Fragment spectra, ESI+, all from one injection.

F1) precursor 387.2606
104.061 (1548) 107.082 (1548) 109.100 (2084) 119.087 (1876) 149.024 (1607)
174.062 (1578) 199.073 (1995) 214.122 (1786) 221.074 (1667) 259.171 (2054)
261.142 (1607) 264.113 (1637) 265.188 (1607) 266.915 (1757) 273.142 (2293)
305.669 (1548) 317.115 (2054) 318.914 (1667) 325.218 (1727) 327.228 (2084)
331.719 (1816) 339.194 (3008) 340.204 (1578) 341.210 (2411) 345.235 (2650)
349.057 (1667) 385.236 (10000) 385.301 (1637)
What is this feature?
Best ion formula, uncertain: C18H35N4O5+. This spectrum alone may not be enough to confirm it. tR 5.5 min.

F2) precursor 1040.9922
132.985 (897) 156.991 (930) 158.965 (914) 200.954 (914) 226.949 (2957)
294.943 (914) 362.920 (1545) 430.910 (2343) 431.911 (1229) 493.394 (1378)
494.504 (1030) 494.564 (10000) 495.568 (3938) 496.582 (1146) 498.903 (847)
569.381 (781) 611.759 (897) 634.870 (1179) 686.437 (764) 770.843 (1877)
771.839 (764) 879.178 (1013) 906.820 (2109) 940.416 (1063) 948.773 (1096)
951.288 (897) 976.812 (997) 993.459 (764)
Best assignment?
Best ion formula, uncertain: C68H130NO5+. Much of the strong signal is not assigned to this ion. tR 10.8 min.

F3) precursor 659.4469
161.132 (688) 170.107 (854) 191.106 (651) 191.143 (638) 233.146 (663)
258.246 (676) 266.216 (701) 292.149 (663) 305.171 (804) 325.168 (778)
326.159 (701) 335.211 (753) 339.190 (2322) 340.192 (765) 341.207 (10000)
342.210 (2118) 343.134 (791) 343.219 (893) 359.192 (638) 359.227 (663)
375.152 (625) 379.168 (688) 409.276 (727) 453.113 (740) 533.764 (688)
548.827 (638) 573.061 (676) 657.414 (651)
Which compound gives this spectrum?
Best ion formula, uncertain: C32H65O13+. The selected precursor is its M+2 isotope peak. Estimated probability 0.54. tR 4.2 min.

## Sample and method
Species: Cyanobacteria
MS platform: maXis
Preparation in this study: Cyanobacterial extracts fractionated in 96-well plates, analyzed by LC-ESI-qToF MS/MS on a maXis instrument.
Method: LC-ESI-qToF MS/MS, maXis
Dataset: Cyanobacteria
Repository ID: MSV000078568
